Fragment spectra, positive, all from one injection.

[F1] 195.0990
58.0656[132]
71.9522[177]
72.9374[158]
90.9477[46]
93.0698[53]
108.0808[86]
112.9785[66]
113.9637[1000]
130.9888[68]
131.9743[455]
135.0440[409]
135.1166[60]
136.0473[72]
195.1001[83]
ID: Best ion formula, uncertain: C9H16NaO3+. Another ion of the same compound would help confirm this. Some main peaks are unassigned, so the spectrum may be mixed. RT = 3.2 min

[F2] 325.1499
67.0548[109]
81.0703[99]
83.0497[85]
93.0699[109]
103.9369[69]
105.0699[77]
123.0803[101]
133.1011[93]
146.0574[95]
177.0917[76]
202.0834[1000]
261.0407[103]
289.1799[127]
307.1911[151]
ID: Small ions: 123.0803 C8H11O+, 105.0699 C8H9+, 93.0699 C7H9+, 83.0497 C5H7O+, 81.0703 C6H9+, 67.0548 C5H7+. Ranked ion formulas (unconfirmed): C13H25O9+ (75% of fragment height). RT = 3.2 min

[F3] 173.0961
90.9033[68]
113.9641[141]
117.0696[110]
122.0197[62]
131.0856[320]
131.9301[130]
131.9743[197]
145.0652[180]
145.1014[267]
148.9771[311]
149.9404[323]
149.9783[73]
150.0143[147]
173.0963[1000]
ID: The ion is C12H13O+. A better scan would help confirm this. RT = 3.2 min

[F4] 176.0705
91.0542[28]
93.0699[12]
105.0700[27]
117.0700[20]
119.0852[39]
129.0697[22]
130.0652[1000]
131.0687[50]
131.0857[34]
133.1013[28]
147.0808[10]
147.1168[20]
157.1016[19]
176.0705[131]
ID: Likely Indole-3-acetic acid, O=C(O)Cc1c[nH]c2ccccc12 (C10H9NO2, [M+H]+). Likely class: Indoles and derivatives. RT = 3.2 min.
Peak formulas, by exact mass: m/z 176.0705 C10H10NO2+ (precursor); m/z 130.0652 C9H8N+ indolylmethyl (quinolinium)
Ranked candidates for C10H9NO2 [M+H]+: Indole-3-acetic acid, O=C(O)Cc1c[nH]c2ccccc12: 0.76; something else: 0.24

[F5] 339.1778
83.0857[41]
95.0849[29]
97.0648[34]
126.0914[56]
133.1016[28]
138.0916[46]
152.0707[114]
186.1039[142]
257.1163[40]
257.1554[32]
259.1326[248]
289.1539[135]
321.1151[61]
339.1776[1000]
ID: Small ions: 152.0707 C8H10NO2+, 138.0916 C8H12NO+, 133.1016 C10H13+, 126.0914 C7H12NO+, 97.0648 C6H9O+, 83.0857 C6H11+. RT = 3.2 min

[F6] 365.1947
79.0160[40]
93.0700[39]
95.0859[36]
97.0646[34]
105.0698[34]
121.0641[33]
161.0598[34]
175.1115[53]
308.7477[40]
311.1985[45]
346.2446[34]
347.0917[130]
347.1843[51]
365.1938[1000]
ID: Losses from the precursor: H2O to 347.1843. Small ions: 105.0698 C8H9+, 97.0646 C6H9O+, 95.0859 C7H11+, 93.0700 C7H9+. RT = 3.2 min

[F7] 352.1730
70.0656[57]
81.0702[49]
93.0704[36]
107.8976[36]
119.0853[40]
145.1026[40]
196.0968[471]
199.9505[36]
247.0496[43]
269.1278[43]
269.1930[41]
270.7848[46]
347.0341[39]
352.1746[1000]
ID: Best ion formula, uncertain: C16H27NNaO6+. A better scan would help confirm this. RT = 3.2 min.
Peak formulas, by exact mass: m/z 352.1746 C16H27NNaO6+ (precursor); m/z 196.0968 C10H14NO3+; m/z 119.0853 C9H11+; m/z 93.0704 C7H9+; m/z 81.0702 C6H9+; m/z 70.0656 C4H8N+
Ranked candidates for C16H27NO6 [M+Na]+: Gabapentin enacarbil, CC(OC(=O)NCC1(CC(=O)O)CCCCC1)OC(=O)C(C)C: 0.11; something else: 0.89

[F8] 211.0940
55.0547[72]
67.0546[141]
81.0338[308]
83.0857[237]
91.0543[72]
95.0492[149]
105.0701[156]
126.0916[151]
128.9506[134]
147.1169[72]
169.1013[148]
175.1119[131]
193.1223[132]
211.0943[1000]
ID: [M+Na]+ of C9H16O4; a weak lead is Azelaic acid, O=C(O)CCCCCCCC(=O)O or something close to it. RT = 3.2 min.
Peak formulas, by exact mass: m/z 211.0943 C9H16NaO4+ (precursor); m/z 105.0701 C8H9+; m/z 95.0492 C6H7O+; m/z 91.0543 C7H7+; m/z 83.0857 C6H11+; m/z 81.0338 C5H5O+; m/z 67.0546 C5H7+; m/z 55.0547 C4H7+
Ranked candidates for C9H16O4 [M+Na]+: Azelaic acid, O=C(O)CCCCCCCC(=O)O: 0.27; Suberic acid monomethyl ester, COC(=O)CCCCCCC(=O)O: 0.05; something else: 0.68

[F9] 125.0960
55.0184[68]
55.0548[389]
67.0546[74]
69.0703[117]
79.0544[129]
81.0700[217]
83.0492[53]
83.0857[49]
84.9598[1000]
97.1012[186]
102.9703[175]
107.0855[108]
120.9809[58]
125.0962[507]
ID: Ion C8H13O+, likely [M+H]+ of C8H12O; structure open. RT = 3.3 min

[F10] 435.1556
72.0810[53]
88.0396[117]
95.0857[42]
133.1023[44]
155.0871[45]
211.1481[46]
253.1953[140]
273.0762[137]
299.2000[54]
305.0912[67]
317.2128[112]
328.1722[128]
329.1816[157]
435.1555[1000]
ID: Best ion formula, uncertain: C19H28N2NaO6S+. A better scan would help confirm this. RT = 3.3 min

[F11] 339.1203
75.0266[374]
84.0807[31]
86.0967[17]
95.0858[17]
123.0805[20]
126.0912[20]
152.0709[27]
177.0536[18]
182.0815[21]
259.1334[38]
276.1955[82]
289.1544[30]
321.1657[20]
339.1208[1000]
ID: The ion is C18H20NaO5+. Another ion of the same compound would help confirm this. RT = 3.3 min

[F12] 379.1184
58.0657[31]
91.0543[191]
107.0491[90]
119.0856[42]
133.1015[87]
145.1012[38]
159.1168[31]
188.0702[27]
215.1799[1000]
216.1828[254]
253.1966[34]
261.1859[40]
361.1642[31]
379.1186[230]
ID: Ion C17H24NaO6S+, likely [M+Na]+ of C17H24O6S; structure open. Another ion of the same compound would help confirm this. RT = 3.3 min.
Peak formulas, by exact mass: m/z 379.1186 C17H24NaO6S+ (precursor); m/z 215.1799 C16H23+; m/z 133.1015 C10H13+; m/z 119.0856 C9H11+; m/z 107.0491 C7H7O+; m/z 91.0543 C7H7+

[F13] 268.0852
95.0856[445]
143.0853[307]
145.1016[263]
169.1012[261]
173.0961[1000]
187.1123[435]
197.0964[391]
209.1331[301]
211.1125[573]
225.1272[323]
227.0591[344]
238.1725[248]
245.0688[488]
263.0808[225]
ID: Reads as calcium adduct ion (CaC11H18NO4+). RT = 3.3 min

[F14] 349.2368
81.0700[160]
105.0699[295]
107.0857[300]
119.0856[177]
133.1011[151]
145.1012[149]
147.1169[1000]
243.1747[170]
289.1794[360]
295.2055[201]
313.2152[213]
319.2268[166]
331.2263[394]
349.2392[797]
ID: Tentatively Alfadolone, CC12CC(=O)C3C(CCC4CC(O)CCC43C)C1CCC2C(=O)CO (C21H32O4, [M+H]+). RT = 3.3 min.
Peak formulas, by exact mass: m/z 349.2392 C21H33O4+ (precursor); m/z 331.2263 C21H31O3+; m/z 319.2268 C20H31O3+; m/z 313.2152 C21H29O2+; m/z 295.2055 C21H27O+; m/z 289.1794 C18H25O3+; m/z 243.1747 C17H23O+; m/z 147.1169 C11H15+; m/z 145.1012 C11H13+; m/z 133.1011 C10H13+; m/z 119.0856 C9H11+; m/z 107.0857 C8H11+; m/z 105.0699 C8H9+; m/z 81.0700 C6H9+
Ranked candidates for C21H32O4 [M+H]+: Alfadolone, CC12CC(=O)C3C(CCC4CC(O)CCC43C)C1CCC2C(=O)CO: 0.50; CC(=O)C1(O)CCC2C3CCC4CC(O)CCC4(C)C3C(=O)CC21C: 0.10; CC(=O)C1CCC2C3CCC4CC(O)C(O)CC4(C)C3C(=O)CC12C: 0.08; CC(=O)C1(O)CCC2C3CC(=O)C4CC(O)CCC4(C)C3CCC21C: 0.05; CC1(O)OC2OC3CC24C(CCC14)C1CCC2CC(O)CCC2(C)C31: 0.04; something else: 0.23

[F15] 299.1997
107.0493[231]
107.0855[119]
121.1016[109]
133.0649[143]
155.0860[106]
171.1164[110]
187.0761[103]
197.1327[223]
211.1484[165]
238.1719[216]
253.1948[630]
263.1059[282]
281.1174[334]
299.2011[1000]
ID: Best ion formula, uncertain: C20H27O2+. RT = 3.3 min.
Peak formulas, by exact mass: m/z 299.2011 C20H27O2+ (precursor); m/z 253.1948 C19H25+; m/z 238.1719 C18H22+•; m/z 211.1484 C16H19+; m/z 197.1327 C15H17+; m/z 187.0761 C12H11O2+; m/z 171.1164 C13H15+; m/z 155.0860 C12H11+; m/z 133.0649 C9H9O+; m/z 121.1016 C9H13+; m/z 107.0855 C8H11+; m/z 107.0493 C7H7O+

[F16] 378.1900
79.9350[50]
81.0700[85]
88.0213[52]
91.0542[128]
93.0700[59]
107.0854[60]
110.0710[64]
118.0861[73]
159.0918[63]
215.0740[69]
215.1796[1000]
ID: Small ions: 159.0918 C10H11N2+, 118.0861 C5H12NO2+, 110.0710 C5H8N3+, 107.0854 C8H11+, 93.0700 C7H9+, 91.0542 C7H7+, 81.0700 C6H9+. RT = 3.3 min

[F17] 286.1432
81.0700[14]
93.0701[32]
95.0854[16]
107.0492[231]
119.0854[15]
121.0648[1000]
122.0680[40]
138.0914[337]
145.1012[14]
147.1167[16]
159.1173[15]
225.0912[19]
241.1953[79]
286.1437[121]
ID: Likely 3-(4-hydroxyphenyl)-N-[2-(4-hydroxyphenyl)ethyl]propanamide, O=C(CCc1ccc(O)cc1)NCCc1ccc(O)cc1 (C17H19NO3, [M+H]+). Likely class: Phenols. RT = 3.3 min.
Peak formulas, by exact mass: m/z 286.1437 C17H20NO3+ (precursor); m/z 138.0914 C8H12NO+ from *NCCc1ccc(O)cc1; m/z 121.0648 C8H9O+ from *CCc1ccc(O)cc1; m/z 107.0492 C7H7O+ hydroxybenzyl
Ranked candidates for C17H19NO3 [M+H]+: 3-(4-hydroxyphenyl)-N-[2-(4-hydroxyphenyl)ethyl]propanamide, O=C(CCc1ccc(O)cc1)NCCc1ccc(O)cc1: 0.72; something else: 0.28

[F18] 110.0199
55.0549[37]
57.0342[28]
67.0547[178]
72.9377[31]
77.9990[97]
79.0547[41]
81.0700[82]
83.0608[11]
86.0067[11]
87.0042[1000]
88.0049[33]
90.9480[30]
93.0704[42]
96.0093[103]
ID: Reads as magnesium adduct ion (MgC2H4N3O+). A better scan would help confirm this. RT = 3.3 min

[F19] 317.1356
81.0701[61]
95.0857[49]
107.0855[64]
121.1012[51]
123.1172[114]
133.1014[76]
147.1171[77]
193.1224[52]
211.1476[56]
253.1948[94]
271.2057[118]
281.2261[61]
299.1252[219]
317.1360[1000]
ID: Ion C16H22NaO5+, likely [M+Na]+ of C16H22O5; structure open. RT = 3.3 min.
Peak formulas, by exact mass: m/z 317.1360 C16H22NaO5+ (precursor); m/z 299.1252 C16H20NaO4+; m/z 193.1224 C12H17O2+; m/z 147.1171 C11H15+; m/z 133.1014 C10H13+; m/z 123.1172 C9H15+; m/z 121.1012 C9H13+; m/z 107.0855 C8H11+; m/z 95.0857 C7H11+; m/z 81.0701 C6H9+
Ranked candidates for C16H22O5 [M+Na]+: Tocopheronic acid, CC1=C(C)C(=O)C(CCC(C)(O)CCC(=O)O)=C(C)C1=O: 0.12; something else: 0.88

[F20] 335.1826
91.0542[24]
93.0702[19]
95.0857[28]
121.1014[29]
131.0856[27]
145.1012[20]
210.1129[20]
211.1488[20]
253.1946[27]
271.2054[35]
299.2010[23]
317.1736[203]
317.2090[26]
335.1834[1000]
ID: Ion C17H28NaO5+, likely [M+Na]+ of C17H28O5; structure open. RT = 3.3 min.
Peak formulas, by exact mass: m/z 335.1834 C17H28NaO5+ (precursor); m/z 317.1736 C17H26NaO4+; m/z 211.1488 C16H19+; m/z 145.1012 C11H13+; m/z 131.0856 C10H11+; m/z 121.1014 C9H13+; m/z 95.0857 C7H11+; m/z 93.0702 C7H9+; m/z 91.0542 C7H7+

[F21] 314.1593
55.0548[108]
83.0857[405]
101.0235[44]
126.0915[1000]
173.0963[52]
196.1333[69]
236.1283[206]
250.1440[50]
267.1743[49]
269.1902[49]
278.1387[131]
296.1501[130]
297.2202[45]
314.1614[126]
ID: The ion is C15H24NO6+. A better scan would help confirm this. RT = 3.3 min.
Peak formulas, by exact mass: m/z 314.1614 C15H24NO6+ (precursor); m/z 296.1501 C15H22NO5+; m/z 278.1387 C15H20NO4+; m/z 250.1440 C14H20NO3+; m/z 236.1283 C13H18NO3+; m/z 196.1333 C11H18NO2+; m/z 173.0963 C12H13O+; m/z 126.0915 C7H12NO+; m/z 101.0235 C4H5O3+; m/z 83.0857 C6H11+; m/z 55.0548 C4H7+

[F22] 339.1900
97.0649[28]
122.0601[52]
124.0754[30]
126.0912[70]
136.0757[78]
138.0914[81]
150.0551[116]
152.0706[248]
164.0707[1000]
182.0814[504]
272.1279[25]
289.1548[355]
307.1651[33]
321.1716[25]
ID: Small ions: 152.0706 C8H10NO2+, 138.0914 C8H12NO+, 136.0757 C8H10NO+, 126.0912 C7H12NO+, 122.0601 C7H8NO+. Ranked ion formulas (unconfirmed): C17H27N2O5+ (93% of fragment height). RT = 3.3 min

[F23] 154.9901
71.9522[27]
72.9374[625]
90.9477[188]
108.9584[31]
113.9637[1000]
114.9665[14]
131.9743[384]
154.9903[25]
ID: Reads as inorganic or metal-containing ion. RT = 3.3 min

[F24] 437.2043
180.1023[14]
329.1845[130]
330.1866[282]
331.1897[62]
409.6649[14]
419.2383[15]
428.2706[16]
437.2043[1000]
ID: The ion is C23H30N2NaO5+. Another ion of the same compound would help confirm this. RT = 3.3 min

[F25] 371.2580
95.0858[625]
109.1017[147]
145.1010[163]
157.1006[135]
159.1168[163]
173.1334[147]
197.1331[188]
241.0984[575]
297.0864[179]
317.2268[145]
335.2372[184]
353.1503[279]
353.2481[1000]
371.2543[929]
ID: Losses from the precursor: H2O to 353.2481, 2 H2O to 335.2372, 3 H2O to 317.2268. Small ions: 159.1168 C12H15+, 145.1010 C11H13+, 109.1017 C8H13+, 95.0858 C7H11+. RT = 3.3 min

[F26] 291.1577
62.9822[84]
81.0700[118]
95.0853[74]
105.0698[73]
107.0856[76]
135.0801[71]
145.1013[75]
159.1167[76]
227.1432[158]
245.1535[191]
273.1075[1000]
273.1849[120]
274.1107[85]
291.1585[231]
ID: Best ion formula, uncertain: C17H23O4+. RT = 3.3 min

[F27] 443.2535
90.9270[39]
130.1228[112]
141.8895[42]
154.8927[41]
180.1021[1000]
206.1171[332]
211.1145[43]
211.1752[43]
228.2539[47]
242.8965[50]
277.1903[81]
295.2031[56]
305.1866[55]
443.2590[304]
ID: Best ion formula, uncertain: C25H35N2O5+. RT = 3.4 min.
Peak formulas, by exact mass: m/z 443.2590 C25H35N2O5+ (precursor); m/z 305.1866 C17H25N2O3+; m/z 277.1903 C16H25N2O2+; m/z 206.1171 C12H16NO2+; m/z 180.1021 C10H14NO2+; m/z 130.1228 C7H16NO+
Ranked candidates for C25H34N2O5 [M+H]+: COc1cc2c(cc1N)OC(C)(C)C(O)(CCc1ccccc1)C2(OC(N)=O)C(C)(C)C: 0.13; something else: 0.87

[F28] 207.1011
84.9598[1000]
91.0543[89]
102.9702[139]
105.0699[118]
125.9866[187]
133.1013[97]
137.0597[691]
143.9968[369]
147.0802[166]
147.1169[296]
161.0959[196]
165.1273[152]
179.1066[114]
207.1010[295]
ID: The ion is C12H15O3+. Another ion of the same compound would help confirm this. RT = 3.4 min

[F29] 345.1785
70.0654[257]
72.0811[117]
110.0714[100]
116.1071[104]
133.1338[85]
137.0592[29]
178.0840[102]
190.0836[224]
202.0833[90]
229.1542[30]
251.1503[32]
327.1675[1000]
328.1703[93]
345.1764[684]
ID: Losses from the precursor: H2O to 327.1675. Small ions: 133.1338 C6H17N2O+, 116.1071 C6H14NO+, 110.0714 C5H8N3+, 72.0811 C4H10N+, 70.0654 C4H8N+. Commonly read as 70.0654 (proline immonium), though other structures fit. RT = 3.4 min

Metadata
Organism: Rattus norvegicus
Mass spectrometer: Q Exactive
Preparation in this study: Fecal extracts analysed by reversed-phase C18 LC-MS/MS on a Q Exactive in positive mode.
Treatment: control diet
Setting: chronic disruption of rhythms
Material: feces
Dataset: ONR Primary - Rat - fecal
